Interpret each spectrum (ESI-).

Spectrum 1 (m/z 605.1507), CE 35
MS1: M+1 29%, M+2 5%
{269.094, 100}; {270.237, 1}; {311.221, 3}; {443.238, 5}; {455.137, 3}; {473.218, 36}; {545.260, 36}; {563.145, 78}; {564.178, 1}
Tentative composition C28H29O15-. A better scan would help confirm this. Some main peaks are unassigned, so the spectrum may be mixed. RT 69.4 min.

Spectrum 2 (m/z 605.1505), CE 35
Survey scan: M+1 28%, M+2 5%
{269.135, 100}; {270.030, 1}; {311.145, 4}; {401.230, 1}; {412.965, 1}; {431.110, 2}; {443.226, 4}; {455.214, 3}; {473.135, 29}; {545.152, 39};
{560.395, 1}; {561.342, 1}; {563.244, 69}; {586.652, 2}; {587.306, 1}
Tentative composition C28H29O15-. A better scan would help confirm this. RT 69.5 min.

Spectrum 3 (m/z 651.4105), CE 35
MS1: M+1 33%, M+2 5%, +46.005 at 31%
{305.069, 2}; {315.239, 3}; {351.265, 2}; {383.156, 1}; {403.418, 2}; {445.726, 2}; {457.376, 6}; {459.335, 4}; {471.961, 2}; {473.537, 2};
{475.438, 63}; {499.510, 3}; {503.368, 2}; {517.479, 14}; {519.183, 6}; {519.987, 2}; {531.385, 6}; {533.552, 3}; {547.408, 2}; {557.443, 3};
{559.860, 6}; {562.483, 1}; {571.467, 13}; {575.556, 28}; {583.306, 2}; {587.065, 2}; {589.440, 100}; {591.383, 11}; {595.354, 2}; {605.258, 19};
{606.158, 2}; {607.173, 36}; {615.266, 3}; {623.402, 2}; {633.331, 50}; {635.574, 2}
Tentative composition C36H59O10-. A better scan would help confirm this. Some main peaks are unassigned, so the spectrum may be mixed. RT 69.5 min.

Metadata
Listed for the study as a whole: Petroselinum crispum, blank sample
Acquired on: LTQ-FT (Thermo Fisher Scientific)
This injection: tissue: shoot; cultivar: Paramount; organism: Petroselinum crispum; treatment: greenhouse grown
Data set: LC-MS analysis of parsley
Accession: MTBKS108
